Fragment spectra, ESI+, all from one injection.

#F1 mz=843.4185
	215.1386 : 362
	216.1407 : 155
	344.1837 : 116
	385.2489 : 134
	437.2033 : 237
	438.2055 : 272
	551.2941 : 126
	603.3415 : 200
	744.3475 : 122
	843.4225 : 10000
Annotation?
C38H60N8NaO12+; most likely C38H60N8O12 as [M+Na]+. No structure assigned. This ion alone may not settle the call. Elutes at 3.7 min.

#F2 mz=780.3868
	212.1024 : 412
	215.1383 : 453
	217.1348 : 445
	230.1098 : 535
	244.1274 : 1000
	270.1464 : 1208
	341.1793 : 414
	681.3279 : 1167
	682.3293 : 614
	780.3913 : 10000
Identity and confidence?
C37H55N7NaO10+; most likely C37H55N7O10 as [M+Na]+. No structure assigned. This ion alone may not settle the call. Elutes at 3.7 min.
Fragment ions: 217.1348 C13H17N2O+; 780.3913 precursor

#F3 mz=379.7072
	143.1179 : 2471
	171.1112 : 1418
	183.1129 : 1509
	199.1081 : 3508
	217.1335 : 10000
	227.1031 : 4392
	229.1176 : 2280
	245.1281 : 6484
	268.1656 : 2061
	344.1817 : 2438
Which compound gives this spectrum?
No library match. No formula scored well. Elutes at 3.7 min.

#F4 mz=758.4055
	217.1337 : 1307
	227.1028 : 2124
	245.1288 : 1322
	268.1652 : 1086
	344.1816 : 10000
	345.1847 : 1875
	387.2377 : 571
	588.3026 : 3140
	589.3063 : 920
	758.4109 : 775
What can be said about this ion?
C37H56N7O10+; most likely C37H55N7O10 as [M+H]+. No structure assigned. Class: Carboxylic acids and derivatives. Elutes at 3.6 min.
Structure candidates for C37H55N7O10 [M+H]+, most likely first: 22% CC(NC(=O)C(N)C(C)C)C(=O)N1CCCC1C(=O)NC(Cc1ccccc1)C(=O)N1CCCC1C(=O)NC(CCC(=O)O)C(=O)NC(C(=O)O)C(C)C (in silico); 78% none of these
Fragment ions: 217.1337 C13H17N2O+; 245.1288 C14H17N2O2+; 268.1652 C13H22N3O3+; 758.4109 precursor

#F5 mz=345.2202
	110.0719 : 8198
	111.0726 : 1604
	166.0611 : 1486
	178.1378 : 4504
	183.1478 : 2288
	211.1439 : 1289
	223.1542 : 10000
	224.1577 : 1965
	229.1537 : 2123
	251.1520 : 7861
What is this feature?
Reads as magnesium adduct ion (MgC13H34N2O5Na+). Elutes at 3.7 min.

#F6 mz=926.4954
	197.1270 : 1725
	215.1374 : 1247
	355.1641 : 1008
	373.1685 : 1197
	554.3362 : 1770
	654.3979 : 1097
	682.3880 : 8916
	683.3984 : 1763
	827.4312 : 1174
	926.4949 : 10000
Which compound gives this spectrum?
C45H68N9O12+; most likely C45H67N9O12 as [M+H]+. No structure assigned. Elutes at 3.6 min.
Fragment ions: 827.4312 C40H59N8O11+ loss of C5H9NO; 926.4949 precursor

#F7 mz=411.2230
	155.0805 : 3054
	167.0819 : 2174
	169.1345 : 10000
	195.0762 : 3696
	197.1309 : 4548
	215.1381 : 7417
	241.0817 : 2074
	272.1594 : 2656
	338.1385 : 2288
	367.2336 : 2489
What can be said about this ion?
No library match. Formula candidates: C19H31N4O6+ (score 0.08, explains 90%). Precursor loses CO2 to 367.2336. Elutes at 3.7 min.

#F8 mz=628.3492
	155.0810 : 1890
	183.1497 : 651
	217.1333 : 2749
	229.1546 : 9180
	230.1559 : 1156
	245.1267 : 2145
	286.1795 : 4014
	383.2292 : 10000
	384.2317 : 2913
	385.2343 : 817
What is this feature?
Ion formula probably C32H47N6O7+. What was isolated is the M+1 isotope of that ion. Elutes at 3.6 min.

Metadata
Instrument: maXis
Setting: bioreactor
Time: 24 h
Treatment: Phenalanocholic acid
Study: Bile Acid Bioreactor Samples
